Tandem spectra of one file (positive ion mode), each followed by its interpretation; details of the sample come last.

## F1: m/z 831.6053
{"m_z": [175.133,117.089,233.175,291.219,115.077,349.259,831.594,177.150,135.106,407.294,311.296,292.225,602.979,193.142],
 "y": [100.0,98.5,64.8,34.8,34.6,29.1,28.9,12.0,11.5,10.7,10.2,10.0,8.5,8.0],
 "ann": ["C9H19O3+","","C12H25O4+","","","C18H37O6+","precursor","","","C28H39O2+","C20H39O2+","","","C9H21O4+"]}
Assignment: Likely CC(O)COC(C)COC(C)COC(C)COC(C)COC(C)COC(C)COC(C)COC(C)COC(C)COC(C)COC(C)COC(C)COC(C)CO (C42H86O15, [M+H]+). Class: Organooxygen compounds. Estimated probability 0.72. RT 6.0 min.
Chance of each structure for C42H86O15 [M+H]+: CC(O)COC(C)COC(C)COC(C)COC(C)COC(C)COC(C)COC(C)COC(C)COC(C)COC(C)COC(C)COC(C)COC(C)CO (72%); none of these (28%)

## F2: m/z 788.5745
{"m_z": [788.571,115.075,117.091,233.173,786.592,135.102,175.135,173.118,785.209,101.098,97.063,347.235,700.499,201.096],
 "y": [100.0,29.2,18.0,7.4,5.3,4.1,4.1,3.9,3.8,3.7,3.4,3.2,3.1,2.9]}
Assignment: Low-mass fragments fit 135.102 C6H15O3+. RT 6.0 min.

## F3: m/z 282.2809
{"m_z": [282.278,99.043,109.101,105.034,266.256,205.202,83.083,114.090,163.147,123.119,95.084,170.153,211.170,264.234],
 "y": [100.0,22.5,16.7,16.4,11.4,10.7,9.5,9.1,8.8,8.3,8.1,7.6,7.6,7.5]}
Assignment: Ion formula probably C18H36NO+. A better scan would help confirm this. RT 6.0 min.

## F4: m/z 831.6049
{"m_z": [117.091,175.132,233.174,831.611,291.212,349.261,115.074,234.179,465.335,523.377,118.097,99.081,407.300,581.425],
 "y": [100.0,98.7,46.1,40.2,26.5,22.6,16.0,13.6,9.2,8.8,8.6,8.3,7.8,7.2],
 "ann": ["C6H13O2+","C9H19O3+","C12H25O4+","precursor","","","C6H11O2+","","","","","","C21H43O7+","C30H61O10+"]}
Assignment: Likely CC(O)COC(C)COC(C)COC(C)COC(C)COC(C)COC(C)COC(C)COC(C)COC(C)COC(C)COC(C)COC(C)COC(C)CO (C42H86O15, [M+H]+). Class: Organooxygen compounds. Estimated probability 0.74. RT 6.0 min.
Chance of each structure for C42H86O15 [M+H]+: CC(O)COC(C)COC(C)COC(C)COC(C)COC(C)COC(C)COC(C)COC(C)COC(C)COC(C)COC(C)COC(C)COC(C)CO (74%); none of these (26%)

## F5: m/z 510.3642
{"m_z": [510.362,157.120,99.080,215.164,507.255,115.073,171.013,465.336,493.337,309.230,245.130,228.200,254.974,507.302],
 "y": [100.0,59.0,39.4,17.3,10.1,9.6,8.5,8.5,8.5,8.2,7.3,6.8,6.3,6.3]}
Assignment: Neutral losses: NH3 to 493.337. Low-mass fragments fit 99.080 C6H11O+. RT 6.0 min.

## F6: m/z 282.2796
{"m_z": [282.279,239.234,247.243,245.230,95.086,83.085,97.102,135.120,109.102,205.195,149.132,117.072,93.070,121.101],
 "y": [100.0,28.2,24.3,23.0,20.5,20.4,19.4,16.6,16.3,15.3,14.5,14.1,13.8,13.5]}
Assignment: Ion formula probably C18H36NO+. RT 6.0 min.

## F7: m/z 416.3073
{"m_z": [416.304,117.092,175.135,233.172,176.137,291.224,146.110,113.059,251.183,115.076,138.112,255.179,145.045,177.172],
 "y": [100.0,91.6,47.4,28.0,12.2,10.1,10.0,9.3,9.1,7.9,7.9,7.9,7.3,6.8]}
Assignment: Low-mass fragments fit 117.092 C6H13O2+, 115.076 C6H11O2+. RT 6.0 min.

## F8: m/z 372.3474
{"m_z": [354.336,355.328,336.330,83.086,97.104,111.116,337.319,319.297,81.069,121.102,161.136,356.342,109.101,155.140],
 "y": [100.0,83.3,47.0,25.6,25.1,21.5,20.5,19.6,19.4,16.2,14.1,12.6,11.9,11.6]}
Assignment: Ion formula C22H46NO3+; adduct and structure open. RT 6.0 min.

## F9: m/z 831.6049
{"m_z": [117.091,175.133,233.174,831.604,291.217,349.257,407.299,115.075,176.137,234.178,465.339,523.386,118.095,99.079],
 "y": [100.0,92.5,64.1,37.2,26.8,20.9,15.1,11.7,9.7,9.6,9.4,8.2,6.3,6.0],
 "ann": ["C6H13O2+","C9H19O3+","C12H25O4+","precursor","C15H31O5+","C18H37O6+","C21H43O7+","C6H11O2+","","","C24H49O8+","C27H55O9+","","C6H11O+"]}
Assignment: Likely CC(O)COC(C)COC(C)COC(C)COC(C)COC(C)COC(C)COC(C)COC(C)COC(C)COC(C)COC(C)COC(C)COC(C)CO (C42H86O15, [M+H]+). Estimated probability 0.76. RT 6.0 min.
Chance of each structure for C42H86O15 [M+H]+: CC(O)COC(C)COC(C)COC(C)COC(C)COC(C)COC(C)COC(C)COC(C)COC(C)COC(C)COC(C)COC(C)COC(C)CO (76%); none of these (24%)

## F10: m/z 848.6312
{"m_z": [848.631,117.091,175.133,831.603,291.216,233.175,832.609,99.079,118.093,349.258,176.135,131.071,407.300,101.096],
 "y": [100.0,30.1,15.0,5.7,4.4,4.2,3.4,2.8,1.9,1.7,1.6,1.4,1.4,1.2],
 "ann": ["precursor","C6H13O2+","C9H19O3+","C42H87O15+ (loss of NH3)","C15H31O5+","C12H25O4+","","C6H11O+","","C18H37O6+","","C6H11O3+","C21H43O7+","C6H13O+"]}
Assignment: Tentatively CC(O)COC(C)COC(C)COC(C)COC(C)COC(C)COC(C)COC(C)COC(C)COC(C)COC(C)COC(C)COC(C)COC(C)CO (C42H86O15, [M+NH4]+). A better scan would help confirm this. Estimated probability 0.65. RT 6.0 min.
Chance of each structure for C42H86O15 [M+NH4]+: CC(O)COC(C)COC(C)COC(C)COC(C)COC(C)COC(C)COC(C)COC(C)COC(C)COC(C)COC(C)COC(C)COC(C)CO (65%); none of these (35%)

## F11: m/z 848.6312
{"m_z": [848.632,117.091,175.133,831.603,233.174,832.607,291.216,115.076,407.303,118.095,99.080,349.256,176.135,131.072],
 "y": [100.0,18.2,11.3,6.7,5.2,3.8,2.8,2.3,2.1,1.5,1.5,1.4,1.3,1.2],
 "ann": ["precursor","C6H13O2+","C9H19O3+","C42H87O15+ (loss of NH3)","C12H25O4+","","C15H31O5+","C6H11O2+","C24H41NO4+•","","C6H11O+","C18H37O6+","",""]}
Assignment: Tentatively CC(O)COC(C)COC(C)COC(C)COC(C)COC(C)COC(C)COC(C)COC(C)COC(C)COC(C)COC(C)COC(C)COC(C)CO (C42H86O15, [M+NH4]+). A better scan would help confirm this. Estimated probability 0.64. RT 6.0 min.
Chance of each structure for C42H86O15 [M+NH4]+: CC(O)COC(C)COC(C)COC(C)COC(C)COC(C)COC(C)COC(C)COC(C)COC(C)COC(C)COC(C)COC(C)COC(C)CO (64%); none of these (36%)

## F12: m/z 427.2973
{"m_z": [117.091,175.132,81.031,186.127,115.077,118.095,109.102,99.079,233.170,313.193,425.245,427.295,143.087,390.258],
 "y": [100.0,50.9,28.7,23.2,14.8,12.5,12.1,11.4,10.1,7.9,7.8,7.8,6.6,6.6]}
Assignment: Low-mass fragments fit 117.091 C6H13O2+, 109.102 C8H13+. RT 6.1 min.

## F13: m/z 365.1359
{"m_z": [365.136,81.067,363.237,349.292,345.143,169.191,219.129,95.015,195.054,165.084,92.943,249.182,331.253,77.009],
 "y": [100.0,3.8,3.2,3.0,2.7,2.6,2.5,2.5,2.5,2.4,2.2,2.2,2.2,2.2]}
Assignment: Ion formula probably C20H22NaO5+. This ion alone may not settle the call. RT 6.1 min.

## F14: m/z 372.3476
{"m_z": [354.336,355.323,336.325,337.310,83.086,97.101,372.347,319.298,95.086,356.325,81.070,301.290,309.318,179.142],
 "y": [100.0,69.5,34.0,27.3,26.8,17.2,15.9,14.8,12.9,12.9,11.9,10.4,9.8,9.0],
 "ann": ["C22H44NO2+ (loss of H2O)","","C22H42NO+ (loss of 2 H2O)","C22H41O2+ (loss of H2O + NH3)","C6H11+","C7H13+","precursor","C22H39O+ (loss of 2 H2O + NH3)","C7H11+","","C6H9+","","","C12H19O+ (loss of C10H27NO2)"]}
Assignment: C22H46NO3+; most likely C22H45NO3 as [M+H]+. No structure assigned. Estimated probability 0.86. RT 6.1 min.

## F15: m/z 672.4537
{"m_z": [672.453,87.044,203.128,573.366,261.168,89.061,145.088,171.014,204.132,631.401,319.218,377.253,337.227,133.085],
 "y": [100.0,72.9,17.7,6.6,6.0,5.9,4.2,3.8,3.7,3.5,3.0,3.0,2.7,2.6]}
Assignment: Low-mass fragments fit 89.061 C4H9O2+, 87.044 C4H7O2+. RT 6.2 min.

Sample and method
Instrument: maXis
Study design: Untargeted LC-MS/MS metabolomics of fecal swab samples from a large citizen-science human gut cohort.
Run type: blank
Study: AmericanGut3K dataset
Tags: Fecal
Repository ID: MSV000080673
